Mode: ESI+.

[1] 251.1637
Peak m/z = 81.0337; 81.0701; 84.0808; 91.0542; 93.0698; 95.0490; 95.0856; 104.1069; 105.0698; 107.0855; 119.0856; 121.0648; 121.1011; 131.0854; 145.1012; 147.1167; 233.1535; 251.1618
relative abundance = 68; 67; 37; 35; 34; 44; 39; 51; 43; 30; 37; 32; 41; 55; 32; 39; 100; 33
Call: Losses from the precursor: H2O to 233.1535. Low-mass fragments fit 147.1167 C11H15+, 145.1012 C11H13+, 131.0854 C10H11+, 121.0648 C8H9O+, 119.0856 C9H11+, 107.0855 C8H11+, 105.0698 C8H9+, 104.1069 C5H14NO+, 95.0856 C7H11+, 93.0698 C7H9+, 91.0542 C7H7+, 84.0808 C5H10N+, 81.0701 C6H9+, 81.0337 C5H5O+. Elutes at 179 s.

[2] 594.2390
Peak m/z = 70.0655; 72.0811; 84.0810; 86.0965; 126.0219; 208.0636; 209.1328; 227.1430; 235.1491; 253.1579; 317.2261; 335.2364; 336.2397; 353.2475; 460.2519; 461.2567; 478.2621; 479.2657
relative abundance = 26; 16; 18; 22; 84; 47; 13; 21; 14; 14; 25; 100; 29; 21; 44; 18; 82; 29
annotation = C4H8N+; C4H10N+; C5H10N+; C5H12N+; C2H8NO3S+; C7H14NO4S+; C16H17+; C16H19O+; C18H19+; C18H21O+; C24H29+; C24H31O+; -; C24H33O2+; C22H38NO9+; -; C22H40NO10+; -
Call: C26H44NO10S2+; most likely C26H43NO10S2 as [M+H]+. No structure assigned. Class: Steroids and steroid derivatives. Confidence 0.73. Elutes at 179 s.

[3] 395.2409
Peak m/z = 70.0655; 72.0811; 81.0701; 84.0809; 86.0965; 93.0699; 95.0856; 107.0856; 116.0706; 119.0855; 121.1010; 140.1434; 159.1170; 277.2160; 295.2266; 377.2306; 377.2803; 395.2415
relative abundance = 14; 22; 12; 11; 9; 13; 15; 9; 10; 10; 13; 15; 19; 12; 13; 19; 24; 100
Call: Losses from the precursor: H2O to 377.2306. Low-mass fragments fit 159.1170 C12H15+, 140.1434 C9H18N+, 119.0855 C9H11+, 116.0706 C5H10NO2+, 107.0856 C8H11+, 95.0856 C7H11+, 93.0699 C7H9+, 86.0965 C5H12N+, 84.0809 C5H10N+, 81.0701 C6H9+, 72.0811 C4H10N+, 70.0655 C4H8N+. Elutes at 179 s.

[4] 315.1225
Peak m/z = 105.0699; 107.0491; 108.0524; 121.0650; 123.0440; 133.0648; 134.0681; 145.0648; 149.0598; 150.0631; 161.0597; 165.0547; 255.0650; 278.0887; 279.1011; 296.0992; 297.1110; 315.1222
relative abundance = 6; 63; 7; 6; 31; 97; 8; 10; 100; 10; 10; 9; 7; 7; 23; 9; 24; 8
annotation = C8H9+; C7H7O+; -; C8H9O+; C7H7O2+; C9H9O+; -; C10H9O+; C9H9O2+; -; C10H9O2+; C9H9O3+; C15H11O4+ (C3H8O lost); -; C18H15O3+ (2 H2O lost); -; C18H17O4+ (H2O lost); C18H19O5+ precursor
Call: C18H19O5+; most likely C18H18O5 as [M+H]+. No structure assigned. Class: Furanoid lignans. Confidence 0.96. Elutes at 180 s.
Structure candidates for C18H18O5 [M+H]+, most likely first: 4-Hydroxyenterolactone, O=C1OCC(Cc2cccc(O)c2)C1Cc1ccc(O)c(O)c1 0.23; 4'-Hydroxyenterolactone, O=C1OCC(Cc2ccc(O)c(O)c2)C1Cc1cccc(O)c1 0.20; 5-Hydroxyenterolactone, O=C1OCC(Cc2cccc(O)c2)C1Cc1cc(O)cc(O)c1 0.06; 2'-Hydroxyenterolactone, O=C1OCC(Cc2cccc(O)c2O)C1Cc1cccc(O)c1 0.05; something else 0.46

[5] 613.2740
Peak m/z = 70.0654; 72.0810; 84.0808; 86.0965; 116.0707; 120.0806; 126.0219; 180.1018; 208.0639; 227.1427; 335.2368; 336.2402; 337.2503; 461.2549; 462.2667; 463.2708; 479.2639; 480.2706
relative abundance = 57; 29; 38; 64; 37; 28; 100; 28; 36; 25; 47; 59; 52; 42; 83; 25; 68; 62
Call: Low-mass fragments fit 120.0806 C8H10N+, 116.0707 C5H10NO2+, 86.0965 C5H12N+, 84.0808 C5H10N+, 72.0810 C4H10N+, 70.0654 C4H8N+. Elutes at 181 s.

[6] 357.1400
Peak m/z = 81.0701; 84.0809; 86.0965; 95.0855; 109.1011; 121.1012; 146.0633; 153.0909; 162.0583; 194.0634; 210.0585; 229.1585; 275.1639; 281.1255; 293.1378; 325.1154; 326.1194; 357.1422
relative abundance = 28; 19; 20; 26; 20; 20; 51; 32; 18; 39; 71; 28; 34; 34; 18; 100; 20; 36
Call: Losses from the precursor: CH4O to 325.1154. Low-mass fragments fit 109.1011 C8H13+, 95.0855 C7H11+, 86.0965 C5H12N+, 84.0809 C5H10N+, 81.0701 C6H9+. Elutes at 181 s.

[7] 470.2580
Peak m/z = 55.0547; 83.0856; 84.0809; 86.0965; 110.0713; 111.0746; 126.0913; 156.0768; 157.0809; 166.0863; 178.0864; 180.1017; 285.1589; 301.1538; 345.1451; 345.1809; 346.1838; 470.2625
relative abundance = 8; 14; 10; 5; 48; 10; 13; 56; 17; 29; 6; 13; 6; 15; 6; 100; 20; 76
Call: Low-mass fragments fit 110.0713 C5H8N3+, 86.0965 C5H12N+, 84.0809 C5H10N+, 83.0856 C6H11+, 55.0547 C4H7+. Elutes at 182 s.

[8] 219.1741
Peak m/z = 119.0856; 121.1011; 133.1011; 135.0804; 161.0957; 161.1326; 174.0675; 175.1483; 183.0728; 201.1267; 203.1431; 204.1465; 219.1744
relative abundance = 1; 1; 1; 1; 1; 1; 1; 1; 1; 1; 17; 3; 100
annotation = C9H11+; -; -; -; -; C12H17+ (C3H6O lost); -; -; -; -; C14H19O+ (CH4 lost); -; C15H23O+ precursor
Call: Tentative composition C15H23O+. Confidence 0.74. Elutes at 182 s.
Structure candidates for C15H22O [M+H]+, most likely first: 3,5-Di-tert-butylbenzaldehyde, CC(C)(C)c1cc(C=O)cc(C(C)(C)C)c1 0.38; something else 0.62

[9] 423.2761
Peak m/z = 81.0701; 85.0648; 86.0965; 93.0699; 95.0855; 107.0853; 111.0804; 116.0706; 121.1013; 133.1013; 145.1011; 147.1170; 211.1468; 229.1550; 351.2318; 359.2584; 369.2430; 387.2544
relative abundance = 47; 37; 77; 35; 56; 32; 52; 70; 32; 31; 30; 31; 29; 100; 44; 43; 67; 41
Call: Candidate ion formulas, none certain: C23H40N2O3P+ (score 0.23, explains 100%). Losses from the precursor: 2 H2O to 387.2544. Low-mass fragments fit 147.1170 C11H15+, 145.1011 C11H13+, 116.0706 C5H10NO2+, 107.0853 C8H11+, 95.0855 C7H11+, 93.0699 C7H9+, 86.0965 C5H12N+, 85.0648 C5H9O+, 81.0701 C6H9+. Elutes at 182 s.

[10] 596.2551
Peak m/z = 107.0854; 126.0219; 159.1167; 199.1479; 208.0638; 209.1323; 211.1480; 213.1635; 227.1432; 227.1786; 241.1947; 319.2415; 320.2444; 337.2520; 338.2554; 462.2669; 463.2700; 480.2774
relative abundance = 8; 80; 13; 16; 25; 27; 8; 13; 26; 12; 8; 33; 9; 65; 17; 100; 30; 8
annotation = C8H11+; C2H8NO3S+; C12H15+; C15H19+; C7H14NO4S+; C16H17+; C16H19+; C16H21+; C16H19O+; C17H23+; C18H25+; C24H31+; -; C24H33O+; -; -; -; -
Call: Tentatively 3-Sulfocholyltaurine, CC(CCC(=O)NCCS(=O)(=O)O)C1CCC2C3C(O)CC4CC(OS(=O)(=O)O)CCC4(C)C3CC(O)C12C or a related isomer (C26H45NO10S2, [M+H]+). Class: Steroids and steroid derivatives. Confidence 0.52. Elutes at 184 s.
Structure candidates for C26H45NO10S2 [M+H]+, most likely first: 3-Sulfocholyltaurine, CC(CCC(=O)NCCS(=O)(=O)O)C1CCC2C3C(O)CC4CC(OS(=O)(=O)O)CCC4(C)C3CC(O)C12C 0.40; CC(CCC(=O)NCCS(=O)(=O)O)C1CCC2C3C(OS(=O)(=O)O)CC4CC(O)CCC4(C)C3CC(O)C12C 0.13; CC(CCC(=O)NCCS(=O)(=O)O)C1CCC2C3C(OS(=O)(=O)O)C(O)C4CC(O)CCC4(C)C3CCC12C 0.06; something else 0.41

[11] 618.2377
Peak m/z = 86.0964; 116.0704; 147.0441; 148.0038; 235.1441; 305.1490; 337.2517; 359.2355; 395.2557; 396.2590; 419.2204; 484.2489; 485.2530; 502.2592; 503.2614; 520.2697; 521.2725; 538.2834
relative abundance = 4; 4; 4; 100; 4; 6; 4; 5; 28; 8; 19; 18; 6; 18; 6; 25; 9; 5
annotation = -; -; C9H7O2+; -; -; -; -; -; -; -; -; -; -; -; -; C26H43NNaO6S+ (H2O4S lost); -; C26H45NNaO7S+ (SO3 lost)
Call: Tentatively 3-Sulfocholyltaurine, CC(CCC(=O)NCCS(=O)(=O)O)C1CCC2C3C(O)CC4CC(OS(=O)(=O)O)CCC4(C)C3CC(O)C12C or a related isomer (C26H45NO10S2, [M+Na]+). Class: Steroids and steroid derivatives. Confidence 0.51. Elutes at 185 s.
Structure candidates for C26H45NO10S2 [M+Na]+, most likely first: 3-Sulfocholyltaurine, CC(CCC(=O)NCCS(=O)(=O)O)C1CCC2C3C(O)CC4CC(OS(=O)(=O)O)CCC4(C)C3CC(O)C12C 0.14; CC(CCC(=O)NCCS(=O)(=O)O)C1CCC2C3C(OS(=O)(=O)O)CC4CC(O)CCC4(C)C3CC(O)C12C 0.09; CC(CCC(=O)NCCS(=O)(=O)O)C1CCC2C3C(OS(=O)(=O)O)C(O)C4CC(O)CCC4(C)C3CCC12C 0.07; something else 0.70

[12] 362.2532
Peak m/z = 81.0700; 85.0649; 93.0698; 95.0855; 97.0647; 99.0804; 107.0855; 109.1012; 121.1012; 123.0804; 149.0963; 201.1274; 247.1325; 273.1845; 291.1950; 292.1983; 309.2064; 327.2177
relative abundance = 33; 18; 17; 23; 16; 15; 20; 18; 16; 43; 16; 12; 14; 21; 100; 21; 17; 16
annotation = C6H9+; C5H9O+; C7H9+; C7H11+; C6H9O+; C6H11O+; C8H11+; C8H13+; -; C8H11O+; C10H13O+; -; -; C18H25O2+ (H11NO4 lost); C18H27O3+ (H9NO3 lost); -; C18H29O4+ (2 H2O + NH3 lost); C18H31O5+ (H2O + NH3 lost)
Call: Tentatively delta14-9-PhytoF, CCC(O)C=CC(O)C1CC(O)C(CCCCCCCC(=O)O)O1 or a related isomer (C18H32O6, [M+NH4]+). Confidence 0.50. Elutes at 186 s.
Structure candidates for C18H32O6 [M+NH4]+, most likely first: delta14-10-PhytoF, CCC(O)C=CC1OC(C(O)CCCCCCCC(=O)O)CC1O 0.12; delta14-9-PhytoF, CCC(O)C=CC(O)C1CC(O)C(CCCCCCCC(=O)O)O1 0.06; FA 18:2+4O, CCC(O)C1CC(O)C(C=CC(O)CCCCCCCC(=O)O)O1 0.06; delta10-13-PhytoF, CCC1OC(C(O)C=CC(O)CCCCCCCC(=O)O)CC1O 0.05; something else 0.71

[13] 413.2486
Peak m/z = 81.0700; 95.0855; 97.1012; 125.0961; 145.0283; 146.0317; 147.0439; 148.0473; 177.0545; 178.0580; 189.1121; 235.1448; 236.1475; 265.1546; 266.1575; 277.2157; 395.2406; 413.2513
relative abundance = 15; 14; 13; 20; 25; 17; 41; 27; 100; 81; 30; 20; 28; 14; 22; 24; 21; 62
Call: Low-mass fragments fit 97.1012 C7H13+, 95.0855 C7H11+, 81.0700 C6H9+. Elutes at 187 s.

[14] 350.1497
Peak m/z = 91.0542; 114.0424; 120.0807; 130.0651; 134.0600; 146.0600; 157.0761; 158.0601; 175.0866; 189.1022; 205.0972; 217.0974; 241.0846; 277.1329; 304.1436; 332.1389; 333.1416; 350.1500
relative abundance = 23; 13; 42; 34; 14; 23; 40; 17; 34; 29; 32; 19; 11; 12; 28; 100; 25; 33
annotation = C7H7+; -; C8H10N+; C9H8N+; C8H8NO+; C9H8NO+; C10H9N2+; C10H8NO+; C10H11N2O+; C11H13N2O+; C11H13N2O2+; C12H13N2O2+; C13H11N3O2+•; C18H17N2O+ (C2H3NO2 lost); C19H18N3O+ (CH2O2 lost); C20H18N3O2+ (H2O lost); -; C20H20N3O3+ precursor
Call: Tentatively O=C1NC(Cc2ccccc2)C(=O)N2C1CC1(O)c3ccccc3NC21 or a related isomer (C20H19N3O3, [M+H]+). Confidence 0.50. Elutes at 187 s.
Structure candidates for C20H19N3O3 [M+H]+, most likely first: O=C1NC(Cc2ccccc2)C(=O)N2C1CC1(O)c3ccccc3NC21 0.50; O=C1NC(Cc2cn(O)c3ccccc23)C(=O)NC1Cc1ccccc1 0.06; something else 0.44

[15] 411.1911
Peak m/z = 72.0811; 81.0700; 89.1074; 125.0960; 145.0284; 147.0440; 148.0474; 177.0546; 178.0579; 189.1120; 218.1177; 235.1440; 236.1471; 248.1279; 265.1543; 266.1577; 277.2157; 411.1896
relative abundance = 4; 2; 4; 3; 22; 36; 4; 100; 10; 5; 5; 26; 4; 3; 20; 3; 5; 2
annotation = -; -; C4H13N2+; -; C9H5O2+; C9H7O2+ coumaroyl acylium; -; C10H9O3+ feruloyl acylium; -; C9H17O4+; C13H16NO2+ (*CCCCNC(=O)C=Cc1ccc(O)cc1); C13H19N2O2+ (*NCCCCNC(=O)C=Cc1ccc(O)cc1); -; -; C14H21N2O3+; -; -; C23H27N2O5+ precursor
Call: Likely COc1cc(C=CC(=O)NCCCCNC(=O)C=Cc2ccc(O)cc2)ccc1O (C23H26N2O5, [M+H]+). Class: Cinnamic acids and derivatives. Confidence 0.72. Elutes at 187 s.
Structure candidates for C23H26N2O5 [M+H]+, most likely first: COc1cc(C=CC(=O)NCCCCNC(=O)C=Cc2ccc(O)cc2)ccc1O 0.72; Coumaroyl feruloylputrescine, COc1cc(C=CC(=O)N(CCCCN)C(=O)C=Cc2ccc(O)cc2)ccc1O 0.04; something else 0.24

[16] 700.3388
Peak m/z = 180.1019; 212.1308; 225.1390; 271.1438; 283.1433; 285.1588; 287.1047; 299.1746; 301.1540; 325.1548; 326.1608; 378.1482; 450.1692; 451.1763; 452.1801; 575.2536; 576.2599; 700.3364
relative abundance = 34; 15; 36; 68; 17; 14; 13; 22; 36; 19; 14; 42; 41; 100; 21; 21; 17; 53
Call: No confident match or formula. Elutes at 188 s.

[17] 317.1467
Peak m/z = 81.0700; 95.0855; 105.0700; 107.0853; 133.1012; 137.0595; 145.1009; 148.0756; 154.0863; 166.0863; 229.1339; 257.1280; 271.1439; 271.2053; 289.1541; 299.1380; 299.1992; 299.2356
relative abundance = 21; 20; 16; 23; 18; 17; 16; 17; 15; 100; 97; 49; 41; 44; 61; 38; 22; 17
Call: Low-mass fragments fit 154.0863 C8H12NO2+, 145.1009 C11H13+, 107.0853 C8H11+, 105.0700 C8H9+, 95.0855 C7H11+, 81.0700 C6H9+. Elutes at 188 s.

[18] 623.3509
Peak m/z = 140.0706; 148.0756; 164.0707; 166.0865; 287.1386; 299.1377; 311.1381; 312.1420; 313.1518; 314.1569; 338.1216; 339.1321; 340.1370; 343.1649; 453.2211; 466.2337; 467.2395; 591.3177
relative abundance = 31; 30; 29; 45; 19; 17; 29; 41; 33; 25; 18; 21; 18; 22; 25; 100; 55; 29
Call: Not annotated. Elutes at 188 s.

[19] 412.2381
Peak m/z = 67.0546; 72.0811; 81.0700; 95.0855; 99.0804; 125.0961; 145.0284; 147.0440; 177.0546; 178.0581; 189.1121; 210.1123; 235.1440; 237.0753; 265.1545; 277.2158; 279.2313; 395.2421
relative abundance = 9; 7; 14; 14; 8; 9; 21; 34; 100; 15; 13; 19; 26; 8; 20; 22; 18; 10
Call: Low-mass fragments fit 125.0961 C8H13O+, 95.0855 C7H11+, 81.0700 C6H9+, 72.0811 C4H10N+, 67.0546 C5H7+. Elutes at 188 s.

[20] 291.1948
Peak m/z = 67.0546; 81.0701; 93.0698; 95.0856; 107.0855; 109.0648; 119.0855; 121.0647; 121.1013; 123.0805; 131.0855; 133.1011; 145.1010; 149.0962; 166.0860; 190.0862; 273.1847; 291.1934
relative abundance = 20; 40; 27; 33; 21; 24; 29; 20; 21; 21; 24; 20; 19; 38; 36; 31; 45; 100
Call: Losses from the precursor: H2O to 273.1847. Low-mass fragments fit 149.0962 C10H13O+, 145.1010 C11H13+, 131.0855 C10H11+, 123.0805 C8H11O+, 119.0855 C9H11+, 109.0648 C7H9O+, 107.0855 C8H11+, 95.0856 C7H11+, 93.0698 C7H9+, 81.0701 C6H9+, 67.0546 C5H7+. Elutes at 189 s.

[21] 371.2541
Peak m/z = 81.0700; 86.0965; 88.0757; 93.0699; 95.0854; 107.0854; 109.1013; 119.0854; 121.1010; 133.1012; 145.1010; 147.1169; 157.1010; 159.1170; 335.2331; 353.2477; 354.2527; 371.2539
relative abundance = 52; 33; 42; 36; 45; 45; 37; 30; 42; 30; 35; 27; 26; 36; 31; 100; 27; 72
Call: Losses from the precursor: 2 H2O to 335.2331. Low-mass fragments fit 159.1170 C12H15+, 157.1010 C12H13+, 147.1169 C11H15+, 145.1010 C11H13+, 119.0854 C9H11+, 109.1013 C8H13+, 107.0854 C8H11+, 95.0854 C7H11+, 93.0699 C7H9+, 88.0757 C4H10NO+, 86.0965 C5H12N+, 81.0700 C6H9+. Elutes at 189 s.

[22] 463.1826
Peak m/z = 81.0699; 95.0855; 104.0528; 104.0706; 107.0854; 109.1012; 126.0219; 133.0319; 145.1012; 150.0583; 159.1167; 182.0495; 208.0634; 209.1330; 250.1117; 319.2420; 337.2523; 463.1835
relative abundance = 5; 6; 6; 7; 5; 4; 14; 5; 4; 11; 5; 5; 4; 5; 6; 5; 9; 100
annotation = C6H9+; C7H11+; -; C4H10NO2+; C8H11+; C8H13+; -; -; C11H13+; -; C12H15+; -; C13H8N2O+•; C16H17+; -; -; -; C24H28N2NaO6+ precursor
Call: Tentatively Diferuloyl putrescine, COc1cc(C=CC(=O)NCCCCNC(=O)C=Cc2ccc(O)c(OC)c2)ccc1O (C24H28N2O6, [M+Na]+). A better scan would help confirm this. Confidence 0.61. Elutes at 190 s.
Structure candidates for C24H28N2O6 [M+Na]+, most likely first: Diferuloyl putrescine, COc1cc(C=CC(=O)NCCCCNC(=O)C=Cc2ccc(O)c(OC)c2)ccc1O 0.61; COc1ccc(C=CC(=O)NCCCCNC(=O)C=Cc2ccc(OC)c(O)c2)cc1O 0.04; something else 0.35

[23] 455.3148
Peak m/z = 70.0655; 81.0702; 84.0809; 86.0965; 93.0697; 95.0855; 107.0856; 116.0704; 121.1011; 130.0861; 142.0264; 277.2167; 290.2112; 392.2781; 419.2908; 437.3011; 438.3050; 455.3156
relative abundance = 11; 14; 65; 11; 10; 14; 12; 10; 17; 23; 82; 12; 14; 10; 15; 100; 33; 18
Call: Low-mass fragments fit 116.0704 C5H10NO2+, 107.0856 C8H11+, 95.0855 C7H11+, 93.0697 C7H9+, 86.0965 C5H12N+, 84.0809 C5H10N+, 81.0702 C6H9+, 70.0655 C4H8N+. Elutes at 191 s.

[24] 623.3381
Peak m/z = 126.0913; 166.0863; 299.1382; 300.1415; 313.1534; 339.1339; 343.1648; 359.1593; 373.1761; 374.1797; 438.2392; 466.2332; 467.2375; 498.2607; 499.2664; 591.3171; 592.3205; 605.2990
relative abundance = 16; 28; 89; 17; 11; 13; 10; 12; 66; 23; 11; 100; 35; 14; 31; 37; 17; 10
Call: Tentative composition C34H45N4O7+. The selected precursor is its M+2 isotope peak. Confidence 0.52. Elutes at 192 s.

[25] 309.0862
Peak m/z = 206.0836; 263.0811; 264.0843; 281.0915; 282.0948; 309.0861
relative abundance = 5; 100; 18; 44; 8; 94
annotation = -; C16H11N2O2+ (CH2O2 lost); -; C16H13N2O3+ (CO lost); -; C17H13N2O4+ precursor
Call: Likely Flazin, O=C(O)c1cc2c([nH]c3ccccc32)c(-c2ccc(CO)o2)n1 (C17H12N2O4, [M+H]+). Confidence 0.75. Elutes at 192 s.
Structure candidates for C17H12N2O4 [M+H]+, most likely first: Flazin, O=C(O)c1cc2c([nH]c3ccccc32)c(-c2ccc(CO)o2)n1 0.75; something else 0.25

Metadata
Organism: Mus musculus
Instrument: Q Exactive
Study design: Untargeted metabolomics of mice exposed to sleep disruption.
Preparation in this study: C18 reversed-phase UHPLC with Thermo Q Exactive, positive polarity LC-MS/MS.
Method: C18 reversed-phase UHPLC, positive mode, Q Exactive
Strain: C57BL/6N
Treatment: sleep disruption (group not specified)
Title: ONR MouseStudy
